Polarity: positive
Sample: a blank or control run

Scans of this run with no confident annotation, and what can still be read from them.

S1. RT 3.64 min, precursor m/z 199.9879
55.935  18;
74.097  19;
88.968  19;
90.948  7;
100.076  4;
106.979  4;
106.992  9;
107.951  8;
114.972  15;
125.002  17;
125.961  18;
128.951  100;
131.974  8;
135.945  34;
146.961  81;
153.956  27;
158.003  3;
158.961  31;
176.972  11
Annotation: Likely inorganic or metal-containing ion. (p = 0.80)

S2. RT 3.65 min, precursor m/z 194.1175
58.066  16 "C3H8N+";
107.049  3 "C7H7O+ loss of C4H9NO";
135.044  55 "C8H7O2+ loss of C3H9N";
136.047  2;
194.118  100 "C11H16NO2+ precursor"
Annotation: Tentatively (4-carboxyphenyl)methyl-trimethylazanium, C[N+](C)(C)Cc1ccc(C(=O)O)cc1 (C11H16NO2, [M]+). (p = 0.58).
Ranked candidates for C11H16NO2 [M]+: 0.58 (4-carboxyphenyl)methyl-trimethylazanium, C[N+](C)(C)Cc1ccc(C(=O)O)cc1; 0.06 (3-carboxyphenyl)methyl-trimethylazanium, C[N+](C)(C)Cc1cccc(C(=O)O)c1; 0.36 something else

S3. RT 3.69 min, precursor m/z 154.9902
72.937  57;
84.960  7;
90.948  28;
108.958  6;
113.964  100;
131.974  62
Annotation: Likely inorganic or metal-containing ion. (p = 0.80)

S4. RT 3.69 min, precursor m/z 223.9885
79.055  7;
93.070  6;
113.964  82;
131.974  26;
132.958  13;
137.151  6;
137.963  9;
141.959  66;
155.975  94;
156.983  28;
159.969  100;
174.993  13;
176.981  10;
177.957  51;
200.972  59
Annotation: Likely inorganic or metal-containing ion. (p = 0.80)

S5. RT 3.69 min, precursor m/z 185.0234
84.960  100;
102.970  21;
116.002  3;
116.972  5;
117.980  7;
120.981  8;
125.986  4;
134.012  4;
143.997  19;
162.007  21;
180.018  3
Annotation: Probably not a sample metabolite as such: calcium adduct ion, CaC5H9N2O3+. (p = 0.93)

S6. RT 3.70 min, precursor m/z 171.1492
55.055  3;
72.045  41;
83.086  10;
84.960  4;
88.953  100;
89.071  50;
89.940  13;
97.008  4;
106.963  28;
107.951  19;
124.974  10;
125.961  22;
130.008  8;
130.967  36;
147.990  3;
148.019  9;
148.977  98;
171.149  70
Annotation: Composition C9H19N2O+; not identified further. This scan alone may not settle the call. Some main peaks are unassigned, so the spectrum may be mixed.

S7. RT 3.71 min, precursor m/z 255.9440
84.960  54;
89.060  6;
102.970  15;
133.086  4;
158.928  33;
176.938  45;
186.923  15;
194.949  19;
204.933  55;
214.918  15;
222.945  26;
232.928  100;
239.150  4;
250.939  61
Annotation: Likely inorganic or metal-containing ion. (p = 0.80)

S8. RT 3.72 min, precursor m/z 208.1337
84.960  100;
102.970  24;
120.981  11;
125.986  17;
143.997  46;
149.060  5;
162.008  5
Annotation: Ion formula probably C12H18NO2+. Some main peaks are unassigned, so the spectrum may be mixed.

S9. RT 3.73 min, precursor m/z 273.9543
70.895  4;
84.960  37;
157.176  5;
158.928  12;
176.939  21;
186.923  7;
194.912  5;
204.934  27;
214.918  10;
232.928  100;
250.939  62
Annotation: Likely inorganic or metal-containing ion. (p = 0.80)

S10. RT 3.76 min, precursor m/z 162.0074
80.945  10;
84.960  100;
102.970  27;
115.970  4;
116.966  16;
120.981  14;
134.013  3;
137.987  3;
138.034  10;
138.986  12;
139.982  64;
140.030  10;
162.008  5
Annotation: Likely inorganic or metal-containing ion. (p = 0.80)

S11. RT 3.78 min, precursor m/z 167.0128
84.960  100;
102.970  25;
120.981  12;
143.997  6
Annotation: Likely inorganic or metal-containing ion. (p = 0.80)

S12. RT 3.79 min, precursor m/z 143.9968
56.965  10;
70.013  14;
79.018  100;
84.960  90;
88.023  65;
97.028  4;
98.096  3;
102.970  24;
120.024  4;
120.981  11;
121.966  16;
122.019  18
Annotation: Likely inorganic or metal-containing ion. This scan alone may not settle the call. (p = 0.78)

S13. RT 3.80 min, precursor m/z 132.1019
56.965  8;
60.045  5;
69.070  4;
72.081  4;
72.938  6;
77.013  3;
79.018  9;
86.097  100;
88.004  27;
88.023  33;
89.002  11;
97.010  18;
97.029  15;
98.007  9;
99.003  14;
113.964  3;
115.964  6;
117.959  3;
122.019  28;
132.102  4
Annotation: Ion C6H14NO2+, likely [M+H]+ of C6H13NO2; structure open. Some main peaks are unassigned, so the spectrum may be mixed.

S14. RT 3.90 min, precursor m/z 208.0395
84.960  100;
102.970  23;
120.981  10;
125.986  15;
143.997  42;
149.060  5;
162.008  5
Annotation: Probably not a sample metabolite as such: calcium adduct ion, CaC7H10N3O2+. (p = 0.80)

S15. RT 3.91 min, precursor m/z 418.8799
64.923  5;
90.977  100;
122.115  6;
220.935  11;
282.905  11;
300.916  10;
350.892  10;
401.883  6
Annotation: Likely inorganic or metal-containing ion. (p = 0.80)

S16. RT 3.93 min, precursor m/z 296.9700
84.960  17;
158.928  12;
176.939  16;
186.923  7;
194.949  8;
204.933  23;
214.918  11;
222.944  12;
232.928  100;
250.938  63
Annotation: Likely inorganic or metal-containing ion. (p = 0.80)

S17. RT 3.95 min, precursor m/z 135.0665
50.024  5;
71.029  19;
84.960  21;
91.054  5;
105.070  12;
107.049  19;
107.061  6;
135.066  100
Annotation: Ion formula probably C6H7N4+. The call may need more than this one scan.

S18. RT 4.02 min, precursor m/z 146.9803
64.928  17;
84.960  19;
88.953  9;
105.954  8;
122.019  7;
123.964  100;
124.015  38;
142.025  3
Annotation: Likely inorganic or metal-containing ion. This scan alone may not settle the call. (p = 0.78)

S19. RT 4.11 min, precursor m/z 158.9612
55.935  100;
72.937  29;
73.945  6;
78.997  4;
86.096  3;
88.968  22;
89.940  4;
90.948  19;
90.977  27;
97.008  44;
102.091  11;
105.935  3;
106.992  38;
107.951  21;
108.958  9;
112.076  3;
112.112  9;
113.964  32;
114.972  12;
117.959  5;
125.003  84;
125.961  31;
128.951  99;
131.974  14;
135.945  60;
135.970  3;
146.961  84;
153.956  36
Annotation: Likely inorganic or metal-containing ion. (p = 0.80)
